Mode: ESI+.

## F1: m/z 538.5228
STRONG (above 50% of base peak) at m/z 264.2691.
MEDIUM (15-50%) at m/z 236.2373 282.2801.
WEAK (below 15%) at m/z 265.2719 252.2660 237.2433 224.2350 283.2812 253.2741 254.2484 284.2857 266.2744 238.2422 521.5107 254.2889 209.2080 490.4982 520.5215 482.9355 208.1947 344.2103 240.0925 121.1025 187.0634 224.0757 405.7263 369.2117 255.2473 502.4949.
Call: Likely the lipid Cer 34:1;O2 (C34H67NO3, [M+H]+). Observed at 10.7 min.
Annotated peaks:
236.2373 C16H30N+
264.2691 C18H34N+
282.2801 C18H36NO+

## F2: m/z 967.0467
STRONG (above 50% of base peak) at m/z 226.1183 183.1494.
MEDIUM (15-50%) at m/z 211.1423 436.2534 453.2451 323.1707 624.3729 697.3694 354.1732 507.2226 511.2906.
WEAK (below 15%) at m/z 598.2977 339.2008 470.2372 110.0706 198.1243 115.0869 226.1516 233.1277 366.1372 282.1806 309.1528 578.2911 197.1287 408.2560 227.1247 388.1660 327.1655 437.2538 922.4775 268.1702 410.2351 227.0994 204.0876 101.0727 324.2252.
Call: By mass alone: 115.0869 C5H11N2O+, 110.0706 C5H8N3+. Observed at 5.0 min.

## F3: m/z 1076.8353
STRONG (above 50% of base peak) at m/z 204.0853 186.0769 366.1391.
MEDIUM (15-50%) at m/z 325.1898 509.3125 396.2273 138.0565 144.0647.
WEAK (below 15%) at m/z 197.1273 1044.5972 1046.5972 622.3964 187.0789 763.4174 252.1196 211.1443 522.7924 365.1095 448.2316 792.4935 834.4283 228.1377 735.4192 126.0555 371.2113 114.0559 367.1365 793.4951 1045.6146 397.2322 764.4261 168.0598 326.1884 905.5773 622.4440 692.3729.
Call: By mass alone: 144.0647 C6H10NO3+, 126.0555 C6H8NO2+, 114.0559 C5H8NO2+. Observed at 4.4 min.

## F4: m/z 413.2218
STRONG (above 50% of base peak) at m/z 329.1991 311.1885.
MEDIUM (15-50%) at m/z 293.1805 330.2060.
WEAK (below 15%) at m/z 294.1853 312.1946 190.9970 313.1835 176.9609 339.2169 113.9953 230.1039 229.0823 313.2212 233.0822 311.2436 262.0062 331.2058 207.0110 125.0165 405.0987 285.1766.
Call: Ranked ion formulas (unconfirmed): C19H33N4O4S+ 0.11. Observed at 7.4 min.

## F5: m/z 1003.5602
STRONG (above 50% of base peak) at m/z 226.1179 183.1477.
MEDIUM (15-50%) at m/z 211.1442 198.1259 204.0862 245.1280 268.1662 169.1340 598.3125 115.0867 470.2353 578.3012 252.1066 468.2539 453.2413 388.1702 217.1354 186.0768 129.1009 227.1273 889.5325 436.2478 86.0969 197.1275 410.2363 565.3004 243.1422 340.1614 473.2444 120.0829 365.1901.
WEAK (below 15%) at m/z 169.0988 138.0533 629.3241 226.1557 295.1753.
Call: By mass alone: 169.1340 C9H17N2O+, 115.0867 C5H11N2O+, 86.0969 C5H12N+. Commonly read as 86.0969 (leucine or isoleucine immonium), though other structures fit. Observed at 5.0 min.

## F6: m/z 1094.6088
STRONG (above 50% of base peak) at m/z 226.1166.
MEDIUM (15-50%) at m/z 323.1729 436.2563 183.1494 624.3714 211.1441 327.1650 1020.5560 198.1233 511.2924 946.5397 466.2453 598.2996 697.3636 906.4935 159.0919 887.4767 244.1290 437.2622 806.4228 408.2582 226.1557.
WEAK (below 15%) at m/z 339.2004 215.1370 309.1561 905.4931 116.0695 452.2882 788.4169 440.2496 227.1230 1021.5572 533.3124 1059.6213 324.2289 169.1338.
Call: By mass alone: 169.1338 C9H17N2O+, 159.0919 C10H11N2+. Commonly read as 159.0919 (tryptophan immonium), though other structures fit. Observed at 5.1 min.

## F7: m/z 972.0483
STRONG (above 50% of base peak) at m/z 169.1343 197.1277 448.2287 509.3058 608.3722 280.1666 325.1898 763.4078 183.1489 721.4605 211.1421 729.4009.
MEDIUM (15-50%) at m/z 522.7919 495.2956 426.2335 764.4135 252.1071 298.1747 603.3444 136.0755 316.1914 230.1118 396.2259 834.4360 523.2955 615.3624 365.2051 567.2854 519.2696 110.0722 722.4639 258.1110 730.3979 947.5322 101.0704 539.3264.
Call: By mass alone: 169.1343 C9H17N2O+, 101.0704 C4H9N2O+. Observed at 4.4 min.

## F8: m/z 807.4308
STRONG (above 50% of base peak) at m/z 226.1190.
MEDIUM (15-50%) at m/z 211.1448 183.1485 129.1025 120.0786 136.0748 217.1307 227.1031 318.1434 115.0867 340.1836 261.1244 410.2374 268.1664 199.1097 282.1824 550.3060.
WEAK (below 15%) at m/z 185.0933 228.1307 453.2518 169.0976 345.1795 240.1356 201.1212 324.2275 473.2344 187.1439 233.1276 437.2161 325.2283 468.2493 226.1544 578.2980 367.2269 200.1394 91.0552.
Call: By mass alone: 129.1025 C6H13N2O+, 115.0867 C5H11N2O+. Observed at 4.8 min.

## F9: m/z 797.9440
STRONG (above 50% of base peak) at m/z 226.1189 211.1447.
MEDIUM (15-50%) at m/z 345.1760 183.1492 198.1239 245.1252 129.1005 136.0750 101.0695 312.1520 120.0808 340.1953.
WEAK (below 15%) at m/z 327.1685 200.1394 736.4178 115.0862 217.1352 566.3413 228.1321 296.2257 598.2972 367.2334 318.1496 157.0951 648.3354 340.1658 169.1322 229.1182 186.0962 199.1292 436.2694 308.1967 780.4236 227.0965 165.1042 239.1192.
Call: By mass alone: 120.0808 C8H10N+, 115.0862 C5H11N2O+. Commonly read as 120.0808 (phenylalanine immonium), though other structures fit. Observed at 4.8 min.

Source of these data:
Species: Homo sapiens
MS platform: maXis
Sample: method: positive ESI, C18 RP-UPLC, maXis Impact, 10 uL injection; clinical group: healthy; extract: methanol-water (4:1); material: breast milk
MassIVE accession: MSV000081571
